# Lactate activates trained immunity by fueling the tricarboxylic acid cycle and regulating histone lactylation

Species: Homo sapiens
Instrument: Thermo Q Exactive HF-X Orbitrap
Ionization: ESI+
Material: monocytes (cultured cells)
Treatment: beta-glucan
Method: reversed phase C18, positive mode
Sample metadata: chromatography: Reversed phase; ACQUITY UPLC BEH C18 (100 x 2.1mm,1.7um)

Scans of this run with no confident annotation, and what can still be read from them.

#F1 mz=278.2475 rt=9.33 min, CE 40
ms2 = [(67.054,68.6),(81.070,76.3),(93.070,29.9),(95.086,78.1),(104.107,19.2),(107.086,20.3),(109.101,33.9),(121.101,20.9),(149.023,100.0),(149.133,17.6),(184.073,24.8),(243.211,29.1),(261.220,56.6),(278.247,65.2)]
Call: The ion is C18H32NO+. Confidence 0.98. The spectrum may be mixed.
Peak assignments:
  67.054: C5H7+
  81.070: C6H9+
  93.070: C7H9+
  95.086: C7H11+
  104.107: C5H14NO+
  107.086: C8H11+
  109.101: C8H13+
  121.101: C9H13+
  149.133: C11H17+
  243.211: C18H27+ (H2O + NH3 lost)
  261.220: C18H29O+ (NH3 lost)
  278.247: precursor

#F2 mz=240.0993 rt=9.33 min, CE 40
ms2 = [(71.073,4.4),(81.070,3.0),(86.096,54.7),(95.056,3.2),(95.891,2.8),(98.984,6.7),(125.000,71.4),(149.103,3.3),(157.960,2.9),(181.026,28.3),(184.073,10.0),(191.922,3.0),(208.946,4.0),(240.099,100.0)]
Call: [M]+ of C8H19NO5P; a weak lead is C[N+](C)(C)CCOP(=O)(O)OCCC=O or something close to it. Likely class: Organic phosphoric acids and derivatives. Confidence 0.50.
Possible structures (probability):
  Glycero-3-phosphocholine, C[N+](C)(C)CCOP(=O)([O-])OCC(O)CO as [M+H-H2O]+ 30%
  C[N+](C)(C)CCOP(=O)(O)OCCC=O as [M]+ 21%
  C[N+](C)(C)CCOP(=O)([O-])OCC1CO1 as [M+H]+ 6%
  2-oxopropyl 2-(trimethylazaniumyl)ethyl phosphate, CC(=O)COP(=O)([O-])OCC[N+](C)(C)C as [M]+ 6%
  something else 37%
Peak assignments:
  81.070: C6H9+
  86.096: C5H12N+
  98.984: H4O4P+
  125.000: C2H6O4P+
  181.026: C5H10O5P+ (C3H9N lost)
  184.073: C5H15NO4P+ (C3H4O lost)
  240.099: precursor

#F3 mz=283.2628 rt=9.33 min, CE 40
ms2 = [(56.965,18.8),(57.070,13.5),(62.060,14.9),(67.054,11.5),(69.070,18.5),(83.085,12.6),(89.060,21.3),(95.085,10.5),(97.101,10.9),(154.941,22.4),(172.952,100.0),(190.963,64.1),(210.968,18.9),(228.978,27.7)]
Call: Tentative composition C18H35O2+. Some main peaks are unassigned, so the spectrum may be mixed. The spectrum may be mixed.

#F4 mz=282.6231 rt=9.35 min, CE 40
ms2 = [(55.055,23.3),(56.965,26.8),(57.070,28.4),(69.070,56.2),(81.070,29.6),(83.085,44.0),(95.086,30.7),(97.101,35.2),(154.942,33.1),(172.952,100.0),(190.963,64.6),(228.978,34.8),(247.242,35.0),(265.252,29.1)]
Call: Low-mass fragments fit 81.070 C6H9+, 69.070 C5H9+, 57.070 C4H9+, 55.055 C4H7+. Formula: undetermined. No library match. The spectrum may be mixed.

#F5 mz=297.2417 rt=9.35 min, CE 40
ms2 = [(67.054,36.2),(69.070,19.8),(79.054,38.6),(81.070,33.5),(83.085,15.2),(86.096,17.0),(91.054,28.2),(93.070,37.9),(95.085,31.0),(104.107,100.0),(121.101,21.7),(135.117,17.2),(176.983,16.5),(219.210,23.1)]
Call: Low-mass fragments fit 135.117 C10H15+, 121.101 C9H13+, 104.107 C5H14NO+, 95.085 C7H11+, 93.070 C7H9+, 91.054 C7H7+, 86.096 C5H12N+, 83.085 C6H11+, 81.070 C6H9+, 79.054 C6H7+, 69.070 C5H9+, 67.054 C5H7+. Commonly read as 104.107 (choline), 91.054 (benzyl or tropylium), though other structures fit. Formula: undetermined. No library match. The spectrum may be mixed.

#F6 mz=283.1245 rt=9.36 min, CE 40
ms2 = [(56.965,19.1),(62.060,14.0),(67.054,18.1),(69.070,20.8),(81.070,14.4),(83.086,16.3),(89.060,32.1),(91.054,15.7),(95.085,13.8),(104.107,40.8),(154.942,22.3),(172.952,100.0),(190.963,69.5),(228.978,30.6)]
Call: Low-mass fragments fit 104.107 C5H14NO+, 95.085 C7H11+, 91.054 C7H7+, 89.060 C4H9O2+, 83.086 C6H11+, 81.070 C6H9+, 69.070 C5H9+, 67.054 C5H7+, 62.060 C2H8NO+. Commonly read as 104.107 (choline), 91.054 (benzyl or tropylium), 89.060 (polyethylene glycol unit), though other structures fit. Formula: undetermined. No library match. The spectrum may be mixed.

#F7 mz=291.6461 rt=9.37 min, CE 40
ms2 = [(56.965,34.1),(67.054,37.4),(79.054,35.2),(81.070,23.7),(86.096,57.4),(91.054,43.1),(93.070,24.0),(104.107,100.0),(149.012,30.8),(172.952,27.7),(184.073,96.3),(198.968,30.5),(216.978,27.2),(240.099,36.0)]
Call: Reads as multiply charged ion. This ion alone may not settle the call. Confidence 0.90. The spectrum may be mixed.

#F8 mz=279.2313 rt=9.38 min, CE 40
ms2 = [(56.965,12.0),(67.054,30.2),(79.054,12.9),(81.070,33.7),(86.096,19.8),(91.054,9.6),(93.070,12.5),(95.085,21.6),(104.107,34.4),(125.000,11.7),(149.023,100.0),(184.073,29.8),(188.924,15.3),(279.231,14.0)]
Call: Low-mass fragments fit 95.085 C7H11+, 93.070 C7H9+, 91.054 C7H7+, 86.096 C5H12N+, 81.070 C6H9+, 79.054 C6H7+, 67.054 C5H7+. Formula: undetermined. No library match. The spectrum may be mixed.

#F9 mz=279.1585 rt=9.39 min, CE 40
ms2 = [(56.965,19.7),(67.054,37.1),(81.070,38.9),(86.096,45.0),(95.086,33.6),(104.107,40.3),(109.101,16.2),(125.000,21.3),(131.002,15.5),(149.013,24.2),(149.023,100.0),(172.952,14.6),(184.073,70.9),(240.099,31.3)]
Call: Low-mass fragments fit 109.101 C8H13+, 104.107 C5H14NO+, 95.086 C7H11+, 86.096 C5H12N+, 81.070 C6H9+, 67.054 C5H7+. Commonly read as 104.107 (choline), though other structures fit. Formula: undetermined. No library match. The spectrum may be mixed.

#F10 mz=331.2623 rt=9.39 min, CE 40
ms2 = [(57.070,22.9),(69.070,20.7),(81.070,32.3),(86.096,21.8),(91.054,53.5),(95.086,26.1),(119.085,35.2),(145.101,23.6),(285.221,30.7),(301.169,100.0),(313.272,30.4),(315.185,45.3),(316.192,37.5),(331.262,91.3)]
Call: Losses from the precursor: C2H6O to 285.221. Low-mass fragments fit 145.101 C11H13+, 119.085 C9H11+, 95.086 C7H11+, 91.054 C7H7+, 86.096 C5H12N+, 81.070 C6H9+, 69.070 C5H9+, 57.070 C4H9+. Commonly read as 91.054 (benzyl or tropylium), 86.096 (leucine or isoleucine immonium), though other structures fit. Formula: undetermined. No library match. The spectrum may be mixed.

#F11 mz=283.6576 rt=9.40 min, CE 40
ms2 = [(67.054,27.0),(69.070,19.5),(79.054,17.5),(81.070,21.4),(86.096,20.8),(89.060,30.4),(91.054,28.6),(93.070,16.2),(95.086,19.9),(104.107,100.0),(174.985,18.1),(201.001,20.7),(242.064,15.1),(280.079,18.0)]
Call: Reads as multiply charged ion. This ion alone may not settle the call. Confidence 0.90. The spectrum may be mixed.

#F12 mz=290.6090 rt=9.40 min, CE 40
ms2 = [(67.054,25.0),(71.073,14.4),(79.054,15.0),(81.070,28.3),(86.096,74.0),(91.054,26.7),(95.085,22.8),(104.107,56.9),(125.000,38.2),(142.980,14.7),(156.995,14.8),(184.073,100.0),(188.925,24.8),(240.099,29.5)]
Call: Reads as multiply charged ion. This ion alone may not settle the call. Confidence 0.90. The spectrum may be mixed.

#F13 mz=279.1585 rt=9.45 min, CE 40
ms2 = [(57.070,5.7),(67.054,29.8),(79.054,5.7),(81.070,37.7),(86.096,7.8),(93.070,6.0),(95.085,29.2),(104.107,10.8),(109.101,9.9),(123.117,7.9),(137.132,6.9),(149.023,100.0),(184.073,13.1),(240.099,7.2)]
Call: The ion is C16H23O4+. A better scan would help confirm this. Confidence 0.95. The spectrum may be mixed.
Peak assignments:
  57.070: C4H9+
  67.054: C5H7+
  79.054: C6H7+
  81.070: C6H9+
  93.070: C7H9+
  95.085: C7H11+
  109.101: C8H13+
  123.117: C9H15+
  137.132: C10H17+
  149.023: C8H5O3+
  184.073: C9H12O4+•

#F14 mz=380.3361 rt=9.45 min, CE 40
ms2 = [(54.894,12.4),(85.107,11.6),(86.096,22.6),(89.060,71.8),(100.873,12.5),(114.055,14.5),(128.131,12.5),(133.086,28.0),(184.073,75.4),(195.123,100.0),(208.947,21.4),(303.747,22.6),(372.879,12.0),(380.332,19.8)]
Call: Low-mass fragments fit 133.086 C6H13O3+, 114.055 C5H8NO2+, 89.060 C4H9O2+, 86.096 C5H12N+. Commonly read as 133.086 (polyethylene glycol unit), 89.060 (polyethylene glycol unit), though other structures fit. Formula: undetermined. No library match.

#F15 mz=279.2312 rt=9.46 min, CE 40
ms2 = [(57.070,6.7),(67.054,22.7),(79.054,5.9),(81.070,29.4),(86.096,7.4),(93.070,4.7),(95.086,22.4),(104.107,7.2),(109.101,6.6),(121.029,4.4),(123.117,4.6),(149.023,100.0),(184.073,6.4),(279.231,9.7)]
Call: The ion is C18H31O2+. Some main peaks are unassigned, so the spectrum may be mixed. The spectrum may be mixed.

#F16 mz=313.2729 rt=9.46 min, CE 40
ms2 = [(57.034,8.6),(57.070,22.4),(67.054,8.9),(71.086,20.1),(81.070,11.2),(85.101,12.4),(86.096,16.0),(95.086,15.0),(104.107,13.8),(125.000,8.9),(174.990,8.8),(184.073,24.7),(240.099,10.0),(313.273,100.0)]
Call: Low-mass fragments fit 104.107 C5H14NO+, 95.086 C7H11+, 86.096 C5H12N+, 85.101 C6H13+, 81.070 C6H9+, 71.086 C5H11+, 67.054 C5H7+, 57.070 C4H9+, 57.034 C3H5O+. Commonly read as 104.107 (choline), though other structures fit. Formula: undetermined. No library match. The spectrum may be mixed.

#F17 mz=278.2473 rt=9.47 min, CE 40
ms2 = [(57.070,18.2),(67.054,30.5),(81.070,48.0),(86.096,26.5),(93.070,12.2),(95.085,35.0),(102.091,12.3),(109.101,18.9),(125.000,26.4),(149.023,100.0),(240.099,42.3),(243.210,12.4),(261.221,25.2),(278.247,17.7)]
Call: Tentative composition C18H32NO+. Confidence 0.52.
Peak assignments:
  57.070: C4H9+
  67.054: C5H7+
  81.070: C6H9+
  86.096: C5H12N+
  93.070: C7H9+
  95.085: C7H11+
  102.091: C5H12NO+
  109.101: C8H13+
  243.210: C18H27+ (H2O + NH3 lost)
  261.221: C18H29O+ (NH3 lost)
  278.247: precursor

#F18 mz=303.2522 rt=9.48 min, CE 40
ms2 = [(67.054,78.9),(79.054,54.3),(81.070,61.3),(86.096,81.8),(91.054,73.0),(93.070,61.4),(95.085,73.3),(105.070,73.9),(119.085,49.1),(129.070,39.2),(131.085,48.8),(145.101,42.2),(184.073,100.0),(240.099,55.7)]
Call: Low-mass fragments fit 95.085 C7H11+, 93.070 C7H9+, 91.054 C7H7+, 86.096 C5H12N+, 81.070 C6H9+, 79.054 C6H7+, 67.054 C5H7+. Commonly read as 91.054 (benzyl or tropylium), though other structures fit. Formula: undetermined. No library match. The spectrum may be mixed.

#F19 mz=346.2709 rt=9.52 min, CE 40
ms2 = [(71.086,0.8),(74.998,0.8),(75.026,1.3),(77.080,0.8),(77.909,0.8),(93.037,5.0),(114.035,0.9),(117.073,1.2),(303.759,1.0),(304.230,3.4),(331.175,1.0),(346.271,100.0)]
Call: The ion is C20H37NNaO2+. This ion alone may not settle the call.

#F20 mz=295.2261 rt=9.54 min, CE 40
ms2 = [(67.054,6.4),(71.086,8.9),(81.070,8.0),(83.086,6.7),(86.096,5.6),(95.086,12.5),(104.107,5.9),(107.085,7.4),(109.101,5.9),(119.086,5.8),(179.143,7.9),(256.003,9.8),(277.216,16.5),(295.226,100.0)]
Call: Losses from the precursor: H2O to 277.216. Low-mass fragments fit 119.086 C9H11+, 109.101 C8H13+, 107.085 C8H11+, 104.107 C5H14NO+, 95.086 C7H11+, 86.096 C5H12N+, 83.086 C6H11+, 81.070 C6H9+, 71.086 C5H11+, 67.054 C5H7+. Commonly read as 104.107 (choline), though other structures fit. Formula: undetermined. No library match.

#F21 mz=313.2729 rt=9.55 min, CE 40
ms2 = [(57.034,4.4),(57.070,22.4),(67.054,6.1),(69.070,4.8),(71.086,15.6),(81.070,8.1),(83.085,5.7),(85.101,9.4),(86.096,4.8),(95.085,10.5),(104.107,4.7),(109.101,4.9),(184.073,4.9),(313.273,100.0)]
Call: Low-mass fragments fit 109.101 C8H13+, 104.107 C5H14NO+, 95.085 C7H11+, 86.096 C5H12N+, 85.101 C6H13+, 83.085 C6H11+, 81.070 C6H9+, 71.086 C5H11+, 69.070 C5H9+, 67.054 C5H7+, 57.070 C4H9+, 57.034 C3H5O+. Commonly read as 104.107 (choline), though other structures fit. Formula: undetermined. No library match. The spectrum may be mixed.

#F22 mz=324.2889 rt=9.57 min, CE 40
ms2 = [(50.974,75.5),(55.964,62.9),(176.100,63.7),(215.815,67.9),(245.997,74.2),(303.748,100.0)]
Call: Tentative composition C20H38NO2+. Some main peaks are unassigned, so the spectrum may be mixed. The spectrum may be mixed.

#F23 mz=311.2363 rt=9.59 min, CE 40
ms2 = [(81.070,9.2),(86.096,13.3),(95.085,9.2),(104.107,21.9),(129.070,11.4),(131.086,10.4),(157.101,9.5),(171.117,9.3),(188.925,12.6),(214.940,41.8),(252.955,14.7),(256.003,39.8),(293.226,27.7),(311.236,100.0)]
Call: Losses from the precursor: H2O to 293.226. Low-mass fragments fit 171.117 C13H15+, 157.101 C12H13+, 131.086 C10H11+, 129.070 C10H9+, 104.107 C5H14NO+, 95.085 C7H11+, 86.096 C5H12N+, 81.070 C6H9+. Commonly read as 104.107 (choline), 86.096 (leucine or isoleucine immonium), though other structures fit. Formula: undetermined. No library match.

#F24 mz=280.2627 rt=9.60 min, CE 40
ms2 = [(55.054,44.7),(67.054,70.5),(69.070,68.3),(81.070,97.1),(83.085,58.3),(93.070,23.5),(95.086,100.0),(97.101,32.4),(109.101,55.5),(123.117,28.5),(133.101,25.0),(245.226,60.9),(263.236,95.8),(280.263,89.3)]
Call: Tentatively the lipid FA 18:2 amide (C18H33NO, [M+H]+). Confidence 0.66.
Peak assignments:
  55.054: C4H7+
  67.054: C5H7+
  69.070: C5H9+
  81.070: C6H9+
  83.085: C6H11+
  93.070: C7H9+
  95.086: C7H11+
  97.101: C7H13+
  109.101: C8H13+
  123.117: C9H15+
  133.101: C10H13+
  245.226: C18H29+ (H2O + NH3 lost)
  263.236: C18H31O+ (NH3 lost)
  280.263: precursor

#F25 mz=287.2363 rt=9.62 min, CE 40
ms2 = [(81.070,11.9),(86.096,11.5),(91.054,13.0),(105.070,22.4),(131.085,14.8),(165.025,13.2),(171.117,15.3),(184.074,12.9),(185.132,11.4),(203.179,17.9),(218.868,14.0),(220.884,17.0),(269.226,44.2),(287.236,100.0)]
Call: Losses from the precursor: H2O to 269.226. Low-mass fragments fit 171.117 C13H15+, 131.085 C10H11+, 105.070 C8H9+, 91.054 C7H7+, 86.096 C5H12N+, 81.070 C6H9+. Commonly read as 91.054 (benzyl or tropylium), though other structures fit. Formula: undetermined. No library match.

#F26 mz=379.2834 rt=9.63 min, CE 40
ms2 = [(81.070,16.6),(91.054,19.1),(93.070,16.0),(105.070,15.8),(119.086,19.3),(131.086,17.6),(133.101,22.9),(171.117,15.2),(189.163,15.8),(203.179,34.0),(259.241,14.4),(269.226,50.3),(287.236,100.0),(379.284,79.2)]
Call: Ion C23H39O4+, likely [M+H]+ of C23H38O4; structure open. Confidence 0.99.
Peak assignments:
  81.070: C6H9+
  91.054: C7H7+
  93.070: C7H9+
  105.070: C8H9+
  119.086: C9H11+
  131.086: C10H11+
  133.101: C10H13+
  171.117: C13H15+
  189.163: C14H21+
  203.179: C15H23+
  259.241: C19H31+
  269.226: C20H29+
  287.236: C20H31O+ (C3H8O3 lost)
  379.284: precursor

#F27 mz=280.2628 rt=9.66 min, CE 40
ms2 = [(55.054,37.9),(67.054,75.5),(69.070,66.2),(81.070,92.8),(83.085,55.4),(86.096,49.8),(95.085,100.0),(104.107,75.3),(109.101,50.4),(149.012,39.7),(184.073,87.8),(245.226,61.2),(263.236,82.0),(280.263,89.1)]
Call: Losses from the precursor: NH3 to 263.236, H2O + NH3 to 245.226. Low-mass fragments fit 109.101 C8H13+, 104.107 C5H14NO+, 95.085 C7H11+, 86.096 C5H12N+, 83.085 C6H11+, 81.070 C6H9+, 69.070 C5H9+, 67.054 C5H7+, 55.054 C4H7+. Commonly read as 104.107 (choline), though other structures fit. Formula: undetermined. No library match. The spectrum may be mixed.

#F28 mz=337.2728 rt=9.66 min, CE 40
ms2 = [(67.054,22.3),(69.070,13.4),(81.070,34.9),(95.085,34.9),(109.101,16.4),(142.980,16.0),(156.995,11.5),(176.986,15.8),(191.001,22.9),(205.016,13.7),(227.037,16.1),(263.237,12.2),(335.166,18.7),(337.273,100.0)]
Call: Tentatively the lipid MG 18:2 (C21H38O4, [M+H-H2O]+). Confidence 0.69. The spectrum may be mixed.
Peak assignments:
  67.054: C5H7+
  69.070: C5H9+
  81.070: C6H9+
  95.085: C7H11+
  109.101: C8H13+
  263.237: C18H31O+ (C3H6O2 lost)
  337.273: precursor

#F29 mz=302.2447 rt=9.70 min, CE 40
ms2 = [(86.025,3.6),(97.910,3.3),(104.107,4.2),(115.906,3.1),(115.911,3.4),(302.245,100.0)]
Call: The ion is C18H33NNaO+. This ion alone may not settle the call.
